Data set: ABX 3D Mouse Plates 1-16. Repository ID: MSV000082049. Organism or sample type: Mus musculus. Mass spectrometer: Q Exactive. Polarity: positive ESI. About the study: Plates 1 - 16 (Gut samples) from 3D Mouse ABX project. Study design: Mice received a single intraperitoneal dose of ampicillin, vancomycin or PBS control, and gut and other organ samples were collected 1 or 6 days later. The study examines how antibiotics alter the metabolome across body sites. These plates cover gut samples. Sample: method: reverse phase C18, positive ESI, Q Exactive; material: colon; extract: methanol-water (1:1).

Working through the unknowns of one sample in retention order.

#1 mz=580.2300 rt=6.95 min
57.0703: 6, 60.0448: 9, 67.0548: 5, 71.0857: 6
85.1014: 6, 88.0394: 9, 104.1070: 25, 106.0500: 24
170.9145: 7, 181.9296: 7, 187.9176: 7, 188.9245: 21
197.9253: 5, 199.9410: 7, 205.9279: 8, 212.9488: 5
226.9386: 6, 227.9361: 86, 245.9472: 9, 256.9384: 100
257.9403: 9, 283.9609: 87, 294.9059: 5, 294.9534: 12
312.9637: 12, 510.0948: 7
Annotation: Low-mass fragments fit 106.0500 C3H8NO3+, 104.1070 C5H14NO+, 88.0394 C3H6NO2+, 85.1014 C6H13+, 71.0857 C5H11+, 60.0448 C2H6NO+, 57.0703 C4H9+.

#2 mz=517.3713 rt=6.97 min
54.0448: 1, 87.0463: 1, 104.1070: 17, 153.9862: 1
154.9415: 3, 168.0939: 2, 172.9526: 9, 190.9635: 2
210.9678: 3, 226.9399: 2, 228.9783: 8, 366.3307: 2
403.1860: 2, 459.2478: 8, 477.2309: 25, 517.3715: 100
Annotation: Composition C26H54NaO8+; not identified further. Another ion of the same compound would help confirm this.

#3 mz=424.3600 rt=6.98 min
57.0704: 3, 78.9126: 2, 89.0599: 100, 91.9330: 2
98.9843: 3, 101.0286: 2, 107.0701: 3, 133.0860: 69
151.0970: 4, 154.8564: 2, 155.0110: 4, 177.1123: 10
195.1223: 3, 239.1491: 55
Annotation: Low-mass fragments fit 133.0860 C6H13O3+, 89.0599 C4H9O2+.
